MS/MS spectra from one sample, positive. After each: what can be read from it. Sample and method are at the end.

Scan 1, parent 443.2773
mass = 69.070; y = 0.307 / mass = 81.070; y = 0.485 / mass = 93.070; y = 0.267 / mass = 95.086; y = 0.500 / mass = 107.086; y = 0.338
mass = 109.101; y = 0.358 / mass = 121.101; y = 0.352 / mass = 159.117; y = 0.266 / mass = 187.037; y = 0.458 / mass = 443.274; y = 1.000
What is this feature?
Low-mass fragments fit 159.117 C12H15+, 109.101 C8H13+, 107.086 C8H11+, 95.086 C7H11+, 93.070 C7H9+, 81.070 C6H9+, 69.070 C5H9+. Retention time: 4.1 min.

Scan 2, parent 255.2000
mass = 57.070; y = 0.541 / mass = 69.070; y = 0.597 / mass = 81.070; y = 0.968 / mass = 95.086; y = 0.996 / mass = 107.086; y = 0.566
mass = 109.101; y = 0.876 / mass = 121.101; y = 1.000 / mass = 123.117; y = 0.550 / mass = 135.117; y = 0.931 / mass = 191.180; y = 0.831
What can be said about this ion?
Unknown. Retention time: 4.1 min.

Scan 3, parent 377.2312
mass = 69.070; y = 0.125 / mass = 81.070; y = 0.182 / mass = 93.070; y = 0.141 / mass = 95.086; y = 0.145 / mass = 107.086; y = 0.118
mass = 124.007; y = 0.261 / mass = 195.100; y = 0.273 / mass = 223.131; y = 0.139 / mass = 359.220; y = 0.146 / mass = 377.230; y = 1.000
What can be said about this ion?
C22H33O5+; most likely C22H32O5 as [M+H]+. No structure assigned. A better scan would help confirm this. (p = 0.74). Retention time: 4.2 min.
Peak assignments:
69.070 C5H9+
81.070 C6H9+
93.070 C7H9+
95.086 C7H11+
107.086 C8H11+
359.220 C22H31O4+
377.230 C22H33O5+ precursor

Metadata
Source given for the study: environmental samples
MS platform: Q Exactive
Preparation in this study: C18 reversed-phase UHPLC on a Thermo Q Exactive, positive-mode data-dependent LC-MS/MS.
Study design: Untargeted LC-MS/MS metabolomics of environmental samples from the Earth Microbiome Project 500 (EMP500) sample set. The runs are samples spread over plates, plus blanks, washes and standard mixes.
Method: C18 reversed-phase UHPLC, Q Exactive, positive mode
Project: EMP 500 Metabolomics
Repository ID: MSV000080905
